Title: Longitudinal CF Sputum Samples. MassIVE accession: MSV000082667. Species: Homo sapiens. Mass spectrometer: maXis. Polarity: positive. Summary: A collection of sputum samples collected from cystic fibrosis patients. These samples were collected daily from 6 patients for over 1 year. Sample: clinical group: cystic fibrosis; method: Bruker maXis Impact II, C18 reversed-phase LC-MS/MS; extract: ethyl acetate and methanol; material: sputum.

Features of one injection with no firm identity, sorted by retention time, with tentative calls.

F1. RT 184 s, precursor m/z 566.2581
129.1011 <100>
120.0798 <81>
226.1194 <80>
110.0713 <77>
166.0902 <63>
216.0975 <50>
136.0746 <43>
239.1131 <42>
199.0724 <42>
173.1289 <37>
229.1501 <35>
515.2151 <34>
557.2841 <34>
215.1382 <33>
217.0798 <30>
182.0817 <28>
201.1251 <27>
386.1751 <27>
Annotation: Ion formula probably C27H37N5NaO7+. Another ion of the same compound would help confirm this. (p = 0.64).
Fragment ions: 110.0713 C5H8N3+ | 120.0798 C8H10N+ | 173.1289 C8H17N2O2+ | 182.0817 C9H12NO3+ | 199.0724 C11H12NaO2+ | 201.1251 C12H18NaO+ | 215.1382 C10H19N2O3+ | 216.0975 C8H14N3O4+ | 217.0798 C6H14N2NaO5+ | 386.1751 C25H24NO3+

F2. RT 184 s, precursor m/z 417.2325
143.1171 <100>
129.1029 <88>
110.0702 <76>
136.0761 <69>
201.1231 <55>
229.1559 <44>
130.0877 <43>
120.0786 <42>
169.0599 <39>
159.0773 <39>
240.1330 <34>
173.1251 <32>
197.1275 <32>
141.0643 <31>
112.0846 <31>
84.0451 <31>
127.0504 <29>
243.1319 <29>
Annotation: Small ions: 169.0599 C7H9N2O3+, 136.0761 C8H10NO+, 127.0504 C5H7N2O2+. Formula: undetermined. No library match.

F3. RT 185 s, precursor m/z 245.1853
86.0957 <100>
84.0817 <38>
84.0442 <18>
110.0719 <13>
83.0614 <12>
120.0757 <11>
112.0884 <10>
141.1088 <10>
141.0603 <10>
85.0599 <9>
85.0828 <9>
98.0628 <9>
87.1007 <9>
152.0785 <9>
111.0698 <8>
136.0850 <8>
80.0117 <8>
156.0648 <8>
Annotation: Ion C12H25N2O3+, likely [M+H]+ of C12H24N2O3; structure open. Likely class: Carboxylic acids and derivatives. (p = 0.74).
Fragment ions: 84.0442 C4H6NO+ | 86.0957 C5H12N+

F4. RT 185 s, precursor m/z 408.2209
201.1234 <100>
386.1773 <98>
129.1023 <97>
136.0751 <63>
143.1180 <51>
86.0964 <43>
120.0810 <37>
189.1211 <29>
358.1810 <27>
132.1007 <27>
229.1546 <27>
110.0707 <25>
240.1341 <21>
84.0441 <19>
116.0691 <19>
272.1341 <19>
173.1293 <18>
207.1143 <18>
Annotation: Small ions: 143.1180 C7H15N2O+, 129.1023 C6H13N2O+, 120.0810 C8H10N+, 110.0707 C5H8N3+, 86.0964 C5H12N+, 84.0441 C4H6NO+. Formula: undetermined. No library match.

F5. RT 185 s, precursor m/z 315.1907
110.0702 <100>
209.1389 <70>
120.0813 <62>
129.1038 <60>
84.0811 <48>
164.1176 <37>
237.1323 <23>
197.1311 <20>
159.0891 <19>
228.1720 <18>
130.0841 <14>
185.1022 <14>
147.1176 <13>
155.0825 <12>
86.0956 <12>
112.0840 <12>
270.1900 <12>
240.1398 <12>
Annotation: Ion formula probably C15H27N2O5+. This scan alone may not settle the call.

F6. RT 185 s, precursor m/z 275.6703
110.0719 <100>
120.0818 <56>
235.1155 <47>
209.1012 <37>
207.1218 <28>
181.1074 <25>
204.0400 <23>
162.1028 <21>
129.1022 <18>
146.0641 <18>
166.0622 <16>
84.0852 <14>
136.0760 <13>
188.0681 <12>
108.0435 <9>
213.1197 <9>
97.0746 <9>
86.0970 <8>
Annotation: Formula: undetermined. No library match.

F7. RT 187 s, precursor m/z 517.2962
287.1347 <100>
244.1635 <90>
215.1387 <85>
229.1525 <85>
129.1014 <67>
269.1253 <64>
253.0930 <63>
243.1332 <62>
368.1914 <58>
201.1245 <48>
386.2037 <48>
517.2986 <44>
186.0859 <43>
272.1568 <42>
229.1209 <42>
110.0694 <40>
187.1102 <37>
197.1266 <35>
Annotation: Ion C22H41N6O8+, likely [M+H]+ of C22H40N6O8; structure open. This scan alone may not settle the call. (p = 0.84).
Fragment ions: 129.1014 C6H13N2O+ | 187.1102 C11H13N3+• | 197.1266 C8H15N5O+• | 215.1387 C10H19N2O3+ | 229.1209 C13H15N3O+• | 243.1332 C11H19N2O4+ | 253.0930 C10H13N4O4+ | 272.1568 C7H22N5O6+ | 287.1347 C11H19N4O5+ | 368.1914 C16H26N5O5+ | 386.2037 C16H28N5O6+ | 517.2986 C22H41N6O8+ (precursor)

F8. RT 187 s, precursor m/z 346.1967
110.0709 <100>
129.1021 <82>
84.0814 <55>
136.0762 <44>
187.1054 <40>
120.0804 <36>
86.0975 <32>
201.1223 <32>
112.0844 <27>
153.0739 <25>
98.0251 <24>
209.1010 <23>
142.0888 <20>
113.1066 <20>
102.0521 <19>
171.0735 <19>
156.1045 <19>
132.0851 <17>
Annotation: Ion C15H28N3O6+, likely [M+H]+ of C15H27N3O6; structure open. This scan alone may not settle the call. (p = 0.93).
Ranked candidates for C15H27N3O6 [M+H]+: Asp-Ile-Val, CCC(C)C(NC(=O)C(N)CC(=O)O)C(=O)NC(C(=O)O)C(C)C, p=0.13 | Asp-Leu-Val, CC(C)CC(NC(=O)C(N)CC(=O)O)C(=O)NC(C(=O)O)C(C)C, p=0.11 | not listed, p=0.76
Fragment ions: 84.0814 C5H10N+ | 110.0709 C5H8N3+ | 113.1066 C6H13N2+ | 120.0804 C8H10N+ | 129.1021 C6H13N2O+ | 136.0762 C8H10NO+ | 201.1223 C9H17N2O3+ | 209.1010 C8H17O6+

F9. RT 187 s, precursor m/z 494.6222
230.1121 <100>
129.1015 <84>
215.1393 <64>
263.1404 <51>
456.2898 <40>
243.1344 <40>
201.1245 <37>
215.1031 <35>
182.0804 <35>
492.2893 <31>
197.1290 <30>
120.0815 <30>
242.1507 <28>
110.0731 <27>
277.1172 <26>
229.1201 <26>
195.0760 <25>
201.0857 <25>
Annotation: Formula: undetermined. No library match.

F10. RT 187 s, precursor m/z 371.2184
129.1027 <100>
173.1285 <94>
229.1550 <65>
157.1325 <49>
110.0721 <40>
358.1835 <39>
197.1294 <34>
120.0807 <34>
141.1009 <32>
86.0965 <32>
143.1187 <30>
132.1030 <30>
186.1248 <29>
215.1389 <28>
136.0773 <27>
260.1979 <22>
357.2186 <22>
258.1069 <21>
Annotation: Small ions: 173.1285 C8H17N2O2+, 129.1027 C6H13N2O+, 120.0807 C8H10N+, 86.0965 C5H12N+. Formula: undetermined. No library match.

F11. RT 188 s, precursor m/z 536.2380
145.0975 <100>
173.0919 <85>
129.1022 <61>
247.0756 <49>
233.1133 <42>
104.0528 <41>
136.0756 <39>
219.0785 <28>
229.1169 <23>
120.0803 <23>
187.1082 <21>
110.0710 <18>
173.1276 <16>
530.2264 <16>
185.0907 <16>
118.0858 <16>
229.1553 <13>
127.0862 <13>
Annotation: Ion formula probably C21H38N5O9S+. (p = 0.50).
Fragment ions: 104.0528 C4H10NS+ | 110.0710 C5H8N3+ | 118.0858 C5H12NO2+ | 120.0803 C8H10N+ | 127.0862 C6H11N2O+ | 129.1022 C6H13N2O+ | 136.0756 C8H10NO+ | 145.0975 C6H13N2O2+ | 173.0919 C7H13N2O3+ | 173.1276 C8H17N2O2+ | 185.0907 C6H11N5O2+• | 187.1082 C8H15N2O3+ | 229.1169 C8H15N5O3+• | 229.1553 C11H21N2O3+ | 233.1133 C9H17N2O5+ | 247.0756 C17H11O2+

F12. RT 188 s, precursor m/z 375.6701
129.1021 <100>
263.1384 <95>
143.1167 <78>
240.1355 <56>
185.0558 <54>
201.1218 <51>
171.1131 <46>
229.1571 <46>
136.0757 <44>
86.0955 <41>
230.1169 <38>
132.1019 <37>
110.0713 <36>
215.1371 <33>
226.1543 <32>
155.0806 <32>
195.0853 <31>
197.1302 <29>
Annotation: Small ions: 136.0757 C8H10NO+, 132.1019 C6H14NO2+, 129.1021 C6H13N2O+, 110.0713 C5H8N3+. Formula: undetermined. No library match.

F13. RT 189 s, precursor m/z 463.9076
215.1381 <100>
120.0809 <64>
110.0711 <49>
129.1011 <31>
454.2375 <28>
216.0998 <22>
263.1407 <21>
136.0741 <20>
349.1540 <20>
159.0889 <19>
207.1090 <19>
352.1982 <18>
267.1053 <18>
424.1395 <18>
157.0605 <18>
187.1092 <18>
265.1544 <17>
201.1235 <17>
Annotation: Small ions: 157.0605 C6H9N2O3+, 120.0809 C8H10N+, 110.0711 C5H8N3+. Formula: undetermined. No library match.

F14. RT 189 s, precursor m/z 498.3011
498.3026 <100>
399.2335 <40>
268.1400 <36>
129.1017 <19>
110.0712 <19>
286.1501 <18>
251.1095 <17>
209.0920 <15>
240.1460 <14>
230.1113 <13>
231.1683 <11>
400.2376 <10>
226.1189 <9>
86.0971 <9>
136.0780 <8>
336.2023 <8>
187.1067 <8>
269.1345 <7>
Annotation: Ion C22H40N7O6+, likely [M+H]+ of C22H39N7O6; structure open. (p = 0.75).
Ranked candidates for C22H39N7O6 [M+H]+: CC(C)CC(NC(=O)C(CCCNC(=N)N)NC(=O)C1CCC(=O)N1)C(=O)NC(C(=O)O)C(C)C (in silico), p=0.09 | CCC(C)C(NC(=O)C(CCCNC(=N)N)NC(=O)C1CCC(=O)N1)C(=O)NC(C(=O)O)C(C)C (in silico), p=0.04 | not listed, p=0.87
Fragment ions: 86.0971 C5H12N+ | 110.0712 C5H8N3+ | 129.1017 C6H13N2O+ | 187.1067 C8H15N2O3+ | 209.0920 C10H13N2O3+ | 226.1189 C10H16N3O3+ | 230.1113 C7H14N6O3+• | 240.1460 C10H18N5O2+ | 251.1095 C6H15N6O5+ | 268.1400 C11H18N5O3+ | 269.1345 C10H17N6O3+ | 286.1501 C11H20N5O4+ | 336.2023 C16H26N5O3+ | 399.2335 C17H31N6O5+ | 498.3026 C22H40N7O6+ (precursor)

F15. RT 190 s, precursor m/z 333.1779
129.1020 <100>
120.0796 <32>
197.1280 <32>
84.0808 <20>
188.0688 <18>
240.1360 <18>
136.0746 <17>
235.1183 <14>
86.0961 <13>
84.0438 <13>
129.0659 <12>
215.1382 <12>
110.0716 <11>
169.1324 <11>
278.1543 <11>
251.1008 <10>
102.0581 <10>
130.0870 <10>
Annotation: Small ions: 129.1020 C6H13N2O+, 129.0659 C5H9N2O2+, 86.0961 C5H12N+, 84.0808 C5H10N+, 84.0438 C4H6NO+. Formula: undetermined. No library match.

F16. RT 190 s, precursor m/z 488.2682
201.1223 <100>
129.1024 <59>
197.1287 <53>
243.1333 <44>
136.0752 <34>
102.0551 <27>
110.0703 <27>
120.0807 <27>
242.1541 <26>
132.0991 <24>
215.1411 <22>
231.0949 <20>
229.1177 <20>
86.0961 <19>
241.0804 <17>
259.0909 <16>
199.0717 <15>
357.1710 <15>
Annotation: Small ions: 129.1024 C6H13N2O+, 120.0807 C8H10N+, 102.0551 C4H8NO2+, 86.0961 C5H12N+. Formula: undetermined. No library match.

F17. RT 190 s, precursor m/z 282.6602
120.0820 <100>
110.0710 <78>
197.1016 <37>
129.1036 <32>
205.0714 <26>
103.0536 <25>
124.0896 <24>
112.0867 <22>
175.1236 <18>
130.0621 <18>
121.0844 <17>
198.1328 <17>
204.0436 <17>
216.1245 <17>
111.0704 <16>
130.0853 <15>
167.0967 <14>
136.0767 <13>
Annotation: Formula: undetermined. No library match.

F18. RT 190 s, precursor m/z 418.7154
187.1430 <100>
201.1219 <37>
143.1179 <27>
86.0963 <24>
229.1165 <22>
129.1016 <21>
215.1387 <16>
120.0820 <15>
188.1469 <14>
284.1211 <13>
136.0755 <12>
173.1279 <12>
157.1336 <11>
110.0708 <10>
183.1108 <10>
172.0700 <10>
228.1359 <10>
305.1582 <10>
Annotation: Small ions: 157.1336 C8H17N2O+, 143.1179 C7H15N2O+, 136.0755 C8H10NO+, 110.0708 C5H8N3+, 86.0963 C5H12N+. Formula: undetermined. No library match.

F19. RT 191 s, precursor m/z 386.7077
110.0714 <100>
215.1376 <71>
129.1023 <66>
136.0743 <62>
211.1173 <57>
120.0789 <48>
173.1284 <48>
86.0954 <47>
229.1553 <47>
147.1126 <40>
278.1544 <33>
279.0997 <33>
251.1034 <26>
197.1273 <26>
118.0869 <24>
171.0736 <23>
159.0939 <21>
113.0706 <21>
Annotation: Small ions: 173.1284 C8H17N2O2+, 147.1126 C6H15N2O2+, 129.1023 C6H13N2O+, 113.0706 C5H9N2O+. Formula: undetermined. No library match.

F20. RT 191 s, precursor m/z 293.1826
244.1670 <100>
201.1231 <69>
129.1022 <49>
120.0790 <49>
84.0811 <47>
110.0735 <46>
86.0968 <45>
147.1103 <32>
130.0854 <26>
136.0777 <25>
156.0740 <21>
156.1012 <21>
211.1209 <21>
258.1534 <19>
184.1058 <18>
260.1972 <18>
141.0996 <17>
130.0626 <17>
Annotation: Small ions: 129.1022 C6H13N2O+, 86.0968 C5H12N+, 84.0811 C5H10N+. Formula: undetermined. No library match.

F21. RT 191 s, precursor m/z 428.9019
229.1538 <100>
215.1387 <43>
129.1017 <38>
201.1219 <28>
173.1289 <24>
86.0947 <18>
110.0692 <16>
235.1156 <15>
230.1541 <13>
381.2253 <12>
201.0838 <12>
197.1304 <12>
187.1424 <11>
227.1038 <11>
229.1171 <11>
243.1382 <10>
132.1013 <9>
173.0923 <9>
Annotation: Formula: undetermined. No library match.

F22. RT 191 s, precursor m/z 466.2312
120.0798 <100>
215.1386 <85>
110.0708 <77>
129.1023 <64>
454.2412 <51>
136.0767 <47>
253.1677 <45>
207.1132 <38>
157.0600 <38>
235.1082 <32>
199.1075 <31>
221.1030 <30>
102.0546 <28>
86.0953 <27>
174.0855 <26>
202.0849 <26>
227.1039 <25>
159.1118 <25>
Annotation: Ion formula probably C21H32N5O7+. This scan alone may not settle the call. (p = 0.50).
Fragment ions: 102.0546 C4H8NO2+ | 110.0708 C5H8N3+ | 120.0798 C8H10N+ | 129.1023 C6H13N2O+ | 157.0600 C6H9N2O3+ | 159.1118 C7H15N2O2+ | 199.1075 C9H15N2O3+ | 202.0849 C10H10N4O+• | 207.1132 C11H15N2O2+ | 215.1386 C10H19N2O3+ | 221.1030 C10H13N4O2+ | 235.1082 C12H15N2O3+ | 253.1677 C14H23NO3+•

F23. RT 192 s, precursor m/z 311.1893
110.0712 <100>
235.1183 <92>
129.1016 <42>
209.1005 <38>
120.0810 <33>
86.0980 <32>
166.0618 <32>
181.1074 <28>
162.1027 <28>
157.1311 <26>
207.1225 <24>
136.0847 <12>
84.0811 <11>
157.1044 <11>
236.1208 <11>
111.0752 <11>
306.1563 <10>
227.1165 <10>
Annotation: Small ions: 120.0810 C8H10N+, 110.0712 C5H8N3+, 84.0811 C5H10N+. Formula: undetermined. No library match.

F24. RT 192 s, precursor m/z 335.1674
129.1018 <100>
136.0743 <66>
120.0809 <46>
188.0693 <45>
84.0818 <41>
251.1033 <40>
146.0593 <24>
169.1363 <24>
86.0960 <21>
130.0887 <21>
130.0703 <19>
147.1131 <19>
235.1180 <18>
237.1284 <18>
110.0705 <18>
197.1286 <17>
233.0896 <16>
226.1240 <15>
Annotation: Small ions: 147.1131 C6H15N2O2+, 120.0809 C8H10N+, 110.0705 C5H8N3+, 86.0960 C5H12N+. Formula: undetermined. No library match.

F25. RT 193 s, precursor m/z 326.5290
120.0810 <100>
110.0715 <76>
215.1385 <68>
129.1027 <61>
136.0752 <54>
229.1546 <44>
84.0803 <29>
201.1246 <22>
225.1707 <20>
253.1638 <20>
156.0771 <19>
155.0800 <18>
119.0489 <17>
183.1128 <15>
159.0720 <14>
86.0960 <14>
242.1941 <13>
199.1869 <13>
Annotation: Small ions: 120.0810 C8H10N+, 86.0960 C5H12N+, 84.0803 C5H10N+. Formula: undetermined. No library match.
